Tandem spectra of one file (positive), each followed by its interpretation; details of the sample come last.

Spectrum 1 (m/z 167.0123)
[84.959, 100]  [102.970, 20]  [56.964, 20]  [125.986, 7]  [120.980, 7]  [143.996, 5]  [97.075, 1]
Likely inorganic or metal-containing ion. Elutes at 11.3 min. Collision energy 35.

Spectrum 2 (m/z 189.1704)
[72.080, 100] [C4H10N+]  [101.070, 54] [C4H9N2O+ (C4H12N2 lost)]  [129.138, 28] [C7H17N2+ (CH4N2O lost)]  [112.112, 18] [C7H14N+ (CH7N3O lost)]  [70.913, 14]  [155.117, 14]  [67.927, 13]  [74.099, 12]  [54.004, 11]  [73.080, 10]
[M+H]+ of C8H20N4O; best candidate, uncertain: 3-(4-aminobutylamino)propylurea, NCCCCNCCCNC(N)=O. Class: Carboximidic acids and derivatives. Elutes at 11.3 min. Collision energy 35.
Chance of each structure for C8H20N4O [M+H]+: 3-(4-aminobutylamino)propylurea, NCCCCNCCCNC(N)=O, p=0.65; 4-(3-aminopropylamino)butylurea, NCCCNCCCCNC(N)=O (in silico), p=0.03; other, p=0.32

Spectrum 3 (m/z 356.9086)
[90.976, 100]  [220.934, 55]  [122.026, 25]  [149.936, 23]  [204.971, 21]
Likely inorganic or metal-containing ion. Elutes at 11.3 min. Collision energy 35.

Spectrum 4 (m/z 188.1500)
[70.065, 100] [C4H8N+]  [129.102, 28] [C6H13N2O+ (CH5N3 lost)]  [188.150, 23] [C7H18N5O+ precursor]  [112.075, 21]  [99.130, 11]  [127.995, 10]
Likely formula C7H17N5O ([M+H]+, ion C7H18N5O+). Class: Carboxylic acids and derivatives. Elutes at 11.3 min. Collision energy 35.

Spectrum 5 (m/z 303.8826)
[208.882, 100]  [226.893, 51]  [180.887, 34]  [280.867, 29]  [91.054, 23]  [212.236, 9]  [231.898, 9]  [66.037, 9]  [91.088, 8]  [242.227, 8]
Likely inorganic or metal-containing ion. Elutes at 11.3 min. Collision energy 35.

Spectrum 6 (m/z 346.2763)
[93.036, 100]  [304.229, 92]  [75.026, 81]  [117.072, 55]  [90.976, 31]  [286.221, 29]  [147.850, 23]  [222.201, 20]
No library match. Ranked ion formulas (unconfirmed): C19H40NO2S+ 0.62. If right, neutral C19H39NO2S, [M+H]+. If C19H40NO2S+: peaks explained: 304.229 C16H34NO2S+, 117.072 C6H13S+, 93.036 C3H9OS+, 75.026 C3H7S+. Neutral losses: C3H6 to 304.229. Elutes at 11.3 min. Collision energy 35.

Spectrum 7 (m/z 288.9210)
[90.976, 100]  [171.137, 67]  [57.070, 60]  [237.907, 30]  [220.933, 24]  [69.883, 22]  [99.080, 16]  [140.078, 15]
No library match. No confident formula. Elutes at 11.3 min. Collision energy 35.

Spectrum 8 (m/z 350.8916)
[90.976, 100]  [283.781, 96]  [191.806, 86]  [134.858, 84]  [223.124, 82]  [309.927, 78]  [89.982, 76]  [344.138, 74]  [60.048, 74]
Likely inorganic or metal-containing ion. Elutes at 11.3 min. Collision energy 35.

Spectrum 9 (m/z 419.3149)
[149.023, 100] [C8H5O3+]  [71.085, 69] [C5H11+]  [186.034, 39]  [399.225, 34]  [85.101, 32] [C6H13+]  [150.145, 31]  [70.050, 28]
[M+H]+ of C26H42O4; probably Diisononyl phthalate, CC(C)CCCCCCOC(=O)c1ccccc1C(=O)OCCCCCCC(C)C or a near isomer. Class: Benzene and substituted derivatives. Elutes at 11.3 min. Collision energy 35.
Chance of each structure for C26H42O4 [M+H]+: Diisononyl phthalate, CC(C)CCCCCCOC(=O)c1ccccc1C(=O)OCCCCCCC(C)C, p=0.20; Bis(3,5,5-trimethylhexyl) phthalate, CC(CCOC(=O)c1ccccc1C(=O)OCCC(C)CC(C)(C)C)CC(C)(C)C, p=0.09; bis(2,4-dimethylheptyl) benzene-1,2-dicarboxylate, CCCC(C)CC(C)COC(=O)c1ccccc1C(=O)OCC(C)CC(C)CCC, p=0.05; Dinonyl phthalate, CCCCCCCCCOC(=O)c1ccccc1C(=O)OCCCCCCCCC, p=0.04; other, p=0.62

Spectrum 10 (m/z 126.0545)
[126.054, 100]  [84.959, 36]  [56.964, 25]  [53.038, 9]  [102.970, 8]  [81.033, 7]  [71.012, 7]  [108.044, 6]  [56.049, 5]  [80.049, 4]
Likely formula C6H7NO2 ([M+H]+, ion C6H8NO2+). Elutes at 11.3 min. Collision energy 35.

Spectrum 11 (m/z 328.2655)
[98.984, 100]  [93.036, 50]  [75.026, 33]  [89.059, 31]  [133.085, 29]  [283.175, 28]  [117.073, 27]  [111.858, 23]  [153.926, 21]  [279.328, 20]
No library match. No confident formula. The spectrum may be mixed. Elutes at 11.4 min. Collision energy 35.

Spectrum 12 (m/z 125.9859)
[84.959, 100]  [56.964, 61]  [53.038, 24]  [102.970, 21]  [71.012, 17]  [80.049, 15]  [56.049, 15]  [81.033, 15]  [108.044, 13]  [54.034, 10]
Probably not a sample metabolite as such: calcium adduct ion, CaC3H4NO2+. The spectrum may be mixed. Elutes at 11.4 min. Collision energy 35.

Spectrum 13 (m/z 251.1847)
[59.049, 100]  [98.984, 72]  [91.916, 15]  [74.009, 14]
Composition C12H27O5+; not identified further. This scan alone may not settle the call. Some main peaks are unassigned, so the spectrum may be mixed. Elutes at 11.4 min. Collision energy 35.

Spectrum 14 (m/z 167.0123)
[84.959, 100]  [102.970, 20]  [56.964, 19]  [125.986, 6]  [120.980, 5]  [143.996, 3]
Likely inorganic or metal-containing ion. Elutes at 11.4 min. Collision energy 35.

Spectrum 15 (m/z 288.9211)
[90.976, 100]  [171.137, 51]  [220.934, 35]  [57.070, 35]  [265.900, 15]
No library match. No confident formula. Elutes at 11.4 min. Collision energy 35.

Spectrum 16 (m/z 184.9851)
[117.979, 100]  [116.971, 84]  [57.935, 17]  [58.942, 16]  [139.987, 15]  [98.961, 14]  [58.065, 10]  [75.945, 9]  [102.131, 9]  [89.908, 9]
Likely inorganic or metal-containing ion. Elutes at 11.4 min. Collision energy 35.

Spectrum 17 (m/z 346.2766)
[93.036, 100] [C3H9OS+]  [304.230, 88] [C16H34NO2S+ (C3H6 lost)]  [75.026, 68] [C3H7S+]  [117.072, 31] [C6H13S+]  [90.976, 26]  [73.971, 21]  [211.190, 20]  [103.973, 20]  [74.897, 18]  [67.060, 18]
Best ion formula, uncertain: C19H40NO2S+. This scan alone may not settle the call. Elutes at 11.4 min. Collision energy 35.

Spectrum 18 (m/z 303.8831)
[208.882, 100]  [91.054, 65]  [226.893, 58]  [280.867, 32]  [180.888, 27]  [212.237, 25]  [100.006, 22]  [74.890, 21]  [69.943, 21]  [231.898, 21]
Likely inorganic or metal-containing ion. Elutes at 11.4 min. Collision energy 35.

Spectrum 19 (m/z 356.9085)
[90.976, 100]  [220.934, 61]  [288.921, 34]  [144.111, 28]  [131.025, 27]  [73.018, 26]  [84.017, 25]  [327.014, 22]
Likely inorganic or metal-containing ion. This scan alone may not settle the call. Elutes at 11.4 min. Collision energy 35.

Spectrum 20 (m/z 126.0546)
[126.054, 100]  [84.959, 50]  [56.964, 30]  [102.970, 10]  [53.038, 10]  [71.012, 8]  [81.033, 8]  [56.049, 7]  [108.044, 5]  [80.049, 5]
Likely formula C6H7NO2 ([M+H]+, ion C6H8NO2+). Elutes at 11.4 min. Collision energy 35.

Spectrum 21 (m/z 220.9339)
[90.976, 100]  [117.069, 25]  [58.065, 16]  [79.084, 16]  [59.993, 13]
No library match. No confident formula. Elutes at 11.4 min. Collision energy 35.

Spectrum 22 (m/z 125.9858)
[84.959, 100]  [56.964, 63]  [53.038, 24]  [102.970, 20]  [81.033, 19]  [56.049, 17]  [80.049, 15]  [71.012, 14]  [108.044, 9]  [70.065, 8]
Probably not a sample metabolite as such: calcium adduct ion, CaC3H4NO2+. The spectrum may be mixed. Elutes at 11.4 min. Collision energy 35.

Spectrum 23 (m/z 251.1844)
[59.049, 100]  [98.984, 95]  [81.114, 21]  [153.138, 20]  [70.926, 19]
Composition C12H27O5+; not identified further. This scan alone may not settle the call. Some main peaks are unassigned, so the spectrum may be mixed. Elutes at 11.4 min. Collision energy 35.

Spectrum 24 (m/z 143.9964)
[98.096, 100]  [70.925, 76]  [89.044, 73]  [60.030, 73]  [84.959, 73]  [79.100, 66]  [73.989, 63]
Likely inorganic or metal-containing ion. This scan alone may not settle the call. Elutes at 11.4 min. Collision energy 35.

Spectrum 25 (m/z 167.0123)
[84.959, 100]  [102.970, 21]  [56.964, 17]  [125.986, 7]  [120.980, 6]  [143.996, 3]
Likely inorganic or metal-containing ion. Elutes at 11.4 min. Collision energy 35.

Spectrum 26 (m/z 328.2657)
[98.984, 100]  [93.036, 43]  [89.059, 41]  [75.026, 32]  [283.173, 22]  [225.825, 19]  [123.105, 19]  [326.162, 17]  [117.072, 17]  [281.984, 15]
Best ion formula, uncertain: C19H38NOS+. This ion alone may not settle the call. Some main peaks are unassigned, so the spectrum may be mixed. The spectrum may be mixed. Elutes at 11.4 min. Collision energy 35.

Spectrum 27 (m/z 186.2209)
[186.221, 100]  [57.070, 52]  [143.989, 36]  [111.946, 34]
Composition C12H28N+; not identified further. Elutes at 11.4 min. Collision energy 35.

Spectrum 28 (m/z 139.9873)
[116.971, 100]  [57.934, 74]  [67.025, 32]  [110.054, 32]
Likely inorganic or metal-containing ion. Elutes at 11.4 min. Collision energy 35.

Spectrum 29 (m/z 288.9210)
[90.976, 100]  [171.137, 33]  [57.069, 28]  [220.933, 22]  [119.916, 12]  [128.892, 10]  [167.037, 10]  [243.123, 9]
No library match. No confident formula. Elutes at 11.4 min. Collision energy 35.

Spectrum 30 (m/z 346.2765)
[304.229, 100] [C16H34NO2S+ (C3H6 lost)]  [93.036, 97] [C3H9OS+]  [75.026, 56] [C3H7S+]  [84.913, 21]  [91.040, 19]  [75.043, 19] [C3H7O2+]  [90.977, 18]  [188.802, 17]  [138.039, 17]  [88.911, 17]
Best ion formula, uncertain: C19H40NO2S+. This scan alone may not settle the call. Elutes at 11.4 min. Collision energy 35.

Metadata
Organism: Homo sapiens
MS platform: Obitrap ID-X Tribrid
Sample: clinical group: deceased body donor; method: HILIC, positive ESI, metabolomics; material: tibial bone; time: 2-10 days (fresh, pre-placement); decomposition stage: Fresh
Data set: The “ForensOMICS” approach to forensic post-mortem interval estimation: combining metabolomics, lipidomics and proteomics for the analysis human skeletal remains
